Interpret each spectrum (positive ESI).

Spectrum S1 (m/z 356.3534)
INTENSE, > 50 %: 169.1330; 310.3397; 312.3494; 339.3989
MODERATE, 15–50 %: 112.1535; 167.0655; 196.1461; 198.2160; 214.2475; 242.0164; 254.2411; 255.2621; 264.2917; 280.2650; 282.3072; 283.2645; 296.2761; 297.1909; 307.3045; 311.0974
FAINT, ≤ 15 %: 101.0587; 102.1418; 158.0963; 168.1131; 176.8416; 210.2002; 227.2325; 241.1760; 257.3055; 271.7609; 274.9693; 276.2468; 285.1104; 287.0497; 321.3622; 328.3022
Tentative composition C22H46NO2+. Some main peaks are unassigned, so the spectrum may be mixed. Eluted at 7.2 min.

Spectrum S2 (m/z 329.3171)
INTENSE, > 50 %: 268.2643 [C17H34NO+ (loss of C2H7NO)]
FAINT, ≤ 15 %: 329.3179 [C19H41N2O2+ (precursor)]
Composition C19H41N2O2+; not identified further. This scan alone may not settle the call. Eluted at 7.1 min.
Ranked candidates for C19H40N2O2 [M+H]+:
  N,N-dimethyl-3-(tetradecanoylamino)propan-1-amine oxide, CCCCCCCCCCCCCC(=O)NCCC[N+](C)(C)[O-] 0.16
  other 0.84

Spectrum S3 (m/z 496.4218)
INTENSE, > 50 %: 133.0863
MODERATE, 15–50 %: 177.1126; 283.1760 [C12H27O7+]
FAINT, ≤ 15 %: 97.1015 [C7H13+]; 111.1172 [C8H15+]; 117.0911 [C6H13O2+]; 184.0737; 195.1227 [C8H19O5+]; 221.1389; 239.1496 [C10H23O6+]; 285.2806; 479.3976
Tentatively 3,6,9,12,15,18-Hexaoxadotriacontan-1-ol, CCCCCCCCCCCCCCOCCOCCOCCOCCOCCOCCO or a related isomer (C26H54O7, [M+NH4]+). Class: Organooxygen compounds. Eluted at 6.8 min.
Ranked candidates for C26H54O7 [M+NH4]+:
  3,6,9,12,15,18-Hexaoxadotriacontan-1-ol, CCCCCCCCCCCCCCOCCOCCOCCOCCOCCOCCO 0.25
  CCCCCCCCCCCCC(C)OCCOCCOCCOCCOCCOCCO (in silico) 0.07
  other 0.68

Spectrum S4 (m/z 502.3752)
INTENSE, > 50 %: 133.0865; 165.0917 [C10H13O2+]; 291.2331
MODERATE, 15–50 %: 121.0653 [C8H9O+]; 177.1129; 209.1180 [C12H17O3+]; 247.2068 [C17H27O+]; 359.2076 [C18H31O7+ (loss of C9H21N)]
FAINT, ≤ 15 %: 147.0811 [C10H11O+]; 149.0958 [C10H13O+]; 163.1125; 191.1076; 253.1446; 271.1553 [C14H23O5+]; 273.2213; 315.1829; 335.2589; 485.3500 [C27H49O7+ (loss of NH3)]
Tentatively CCCCCCCCCc1ccc(OCCOCCOCCOCCOCCOCCO)cc1 or a related isomer (C27H48O7, [M+NH4]+). Class: Benzene and substituted derivatives. Eluted at 7.0 min.
Ranked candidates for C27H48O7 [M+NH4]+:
  CCCCCCCCCc1ccc(OCCOCCOCCOCCOCCOCCO)cc1 0.37
  CCCCCCC(C)(C)c1ccc(OCCOCCOCCOCCOCCOCCO)cc1 0.29
  CCC(C)CCC(CC)c1ccc(OCCOCCOCCOCCOCCOCCO)cc1 0.04
  other 0.30

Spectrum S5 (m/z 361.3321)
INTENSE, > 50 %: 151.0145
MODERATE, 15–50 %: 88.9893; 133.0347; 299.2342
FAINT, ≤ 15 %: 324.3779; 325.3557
Composition C21H45O4+; not identified further. This scan alone may not settle the call. Some main peaks are unassigned, so the spectrum may be mixed. Eluted at 7.2 min.

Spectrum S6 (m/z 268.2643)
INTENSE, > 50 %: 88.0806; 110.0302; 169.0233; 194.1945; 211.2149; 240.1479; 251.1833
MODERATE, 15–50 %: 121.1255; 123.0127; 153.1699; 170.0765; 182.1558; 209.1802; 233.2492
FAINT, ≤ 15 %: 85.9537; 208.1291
Composition C17H34NO+; not identified further. This scan alone may not settle the call. Some main peaks are unassigned, so the spectrum may be mixed. Eluted at 7.0 min.

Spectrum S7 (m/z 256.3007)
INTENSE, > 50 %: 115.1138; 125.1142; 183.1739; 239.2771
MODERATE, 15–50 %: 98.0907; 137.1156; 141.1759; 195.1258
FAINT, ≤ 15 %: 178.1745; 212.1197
Tentative composition C17H38N+. This scan alone may not settle the call. Some main peaks are unassigned, so the spectrum may be mixed. Eluted at 6.9 min.

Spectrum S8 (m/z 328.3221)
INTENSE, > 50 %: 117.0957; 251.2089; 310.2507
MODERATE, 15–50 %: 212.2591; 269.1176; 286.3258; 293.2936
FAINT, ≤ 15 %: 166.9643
Tentative composition C20H42NO2+. Some main peaks are unassigned, so the spectrum may be mixed. Eluted at 7.0 min.

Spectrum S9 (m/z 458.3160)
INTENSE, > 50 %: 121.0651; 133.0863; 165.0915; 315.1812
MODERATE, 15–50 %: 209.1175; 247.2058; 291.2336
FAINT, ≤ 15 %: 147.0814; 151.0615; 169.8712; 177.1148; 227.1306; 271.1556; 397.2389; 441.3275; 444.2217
Low-mass fragments fit 133.0863 C6H13O3+, 121.0651 C8H9O+. Often a marker: 133.0863 (polyethylene glycol unit); isomers are possible. Eluted at 7.3 min.

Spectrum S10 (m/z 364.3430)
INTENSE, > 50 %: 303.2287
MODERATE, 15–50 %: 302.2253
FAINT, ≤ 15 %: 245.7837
Tentative composition C20H46NO4+. Another ion of the same compound would help confirm this. Some main peaks are unassigned, so the spectrum may be mixed. Eluted at 6.7 min.

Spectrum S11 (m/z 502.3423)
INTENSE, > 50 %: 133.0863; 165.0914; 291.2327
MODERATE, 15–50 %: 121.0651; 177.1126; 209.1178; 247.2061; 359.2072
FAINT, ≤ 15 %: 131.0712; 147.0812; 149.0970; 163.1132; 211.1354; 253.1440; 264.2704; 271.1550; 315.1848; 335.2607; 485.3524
Low-mass fragments fit 133.0863 C6H13O3+, 121.0651 C8H9O+. Often a marker: 133.0863 (polyethylene glycol unit); isomers are possible. Eluted at 7.3 min.

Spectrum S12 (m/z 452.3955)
INTENSE, > 50 %: 133.0863
MODERATE, 15–50 %: 177.1126; 239.1497 [C10H23O6+]; 311.2593
FAINT, ≤ 15 %: 95.0534; 104.1068; 117.0909 [C6H13O2+]; 195.1240 [C8H19O5+]; 285.2797; 298.8675; 318.1193; 324.9843; 343.8063; 367.1931; 435.3691 [C24H51O6+ (loss of NH3)]
Tentatively CCCCCCCCCCCCCCOCCOCCOCCOCCOCCO or a related isomer (C24H50O6, [M+NH4]+). Class: Organooxygen compounds. Eluted at 6.8 min.
Ranked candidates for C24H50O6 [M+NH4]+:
  CCCCCCCCCCCCCCOCCOCCOCCOCCOCCO 0.52
  other 0.48

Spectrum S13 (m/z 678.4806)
INTENSE, > 50 %: 133.0863 [C6H13O3+]; 291.2331 [C19H31O2+]
MODERATE, 15–50 %: 121.0655 [C8H9O+]; 165.0920 [C10H13O2+]; 177.1127 [C8H17O4+]; 247.2064 [C17H27O+]
FAINT, ≤ 15 %: 122.0453; 131.0706 [C6H11O3+]; 147.0817 [C10H11O+]; 163.1132 [C11H15O+]; 175.0974 [C8H15O4+]; 191.1077 [C12H15O2+]; 209.1182 [C12H17O3+]; 212.7501; 240.0311; 273.1660; 273.2233; 341.1699; 418.0189; 433.8286; 437.8182; 489.9355
Tentatively CCCCCCCCCc1ccc(OCCOCCOCCOCCOCCOCCOCCOCCOCCOCCO)cc1 or a related isomer (C35H64O11, [M+NH4]+). Class: Phenol ethers. Eluted at 7.1 min.
Ranked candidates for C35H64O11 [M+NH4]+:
  CCCCCCCCCc1ccc(OCCOCCOCCOCCOCCOCCOCCOCCOCCOCCO)cc1 0.34
  CC(C)CC(C)CC(C)c1ccc(OCCOCCOCCOCCOCCOCCOCCOCCOCCOCCO)cc1 0.06
  CCC(C)CCC(CC)c1ccc(OCCOCCOCCOCCOCCOCCOCCOCCOCCOCCO)cc1 0.06
  CCCCCCC(C)(C)c1ccc(OCCOCCOCCOCCOCCOCCOCCOCCOCCOCCO)cc1 0.04
  CC(C)CCCCCCc1ccc(OCCOCCOCCOCCOCCOCCOCCOCCOCCOCCO)cc1 0.03
  other 0.47

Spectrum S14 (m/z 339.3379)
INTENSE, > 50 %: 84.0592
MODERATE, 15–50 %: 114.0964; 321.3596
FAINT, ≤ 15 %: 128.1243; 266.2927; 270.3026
Tentative composition C21H43N2O+. This scan alone may not settle the call. Some main peaks are unassigned, so the spectrum may be mixed. Eluted at 6.9 min.

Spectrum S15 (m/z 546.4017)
INTENSE, > 50 %: 133.0865; 291.2330 [C19H31O2+]
MODERATE, 15–50 %: 121.0652 [C8H9O+]; 165.0917 [C10H13O2+]; 177.1129; 209.1181 [C12H17O3+]; 247.2067 [C17H27O+]
FAINT, ≤ 15 %: 131.0708; 147.0810 [C10H11O+]; 149.0967 [C10H13O+]; 191.1077 [C12H15O2+]; 273.2227 [C19H29O+]; 315.1824; 335.2599; 359.2072; 403.2343 [C20H35O8+ (loss of C9H21N)]; 529.3740 [C29H53O8+ (loss of NH3)]; 546.4063 [C29H56NO8+ (precursor)]
Tentatively CCCCCCCCCc1ccc(OCCOCCOCCOCCOCCOCCOCCO)cc1 or a related isomer (C29H52O8, [M+NH4]+). Eluted at 6.9 min.
Ranked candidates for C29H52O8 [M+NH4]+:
  CCCCCCCCCc1ccc(OCCOCCOCCOCCOCCOCCOCCO)cc1 0.21
  CCCCCCC(C)(C)c1ccc(OCCOCCOCCOCCOCCOCCOCCO)cc1 0.17
  other 0.62

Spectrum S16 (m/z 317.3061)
INTENSE, > 50 %: 107.0705 [C4H11O3+]
FAINT, ≤ 15 %: 100.0081; 183.0027; 191.7872; 245.0182; 308.3000; 315.0264
Tentative composition C19H41O3+. This scan alone may not settle the call. Eluted at 7.2 min.

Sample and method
Species: Homo sapiens
MS platform: LTQ Orbitrap Velos
Treatment: viral protein orf6 plasmid
Material: cells
Strain: HEK293T
Time: 48 h
Dataset: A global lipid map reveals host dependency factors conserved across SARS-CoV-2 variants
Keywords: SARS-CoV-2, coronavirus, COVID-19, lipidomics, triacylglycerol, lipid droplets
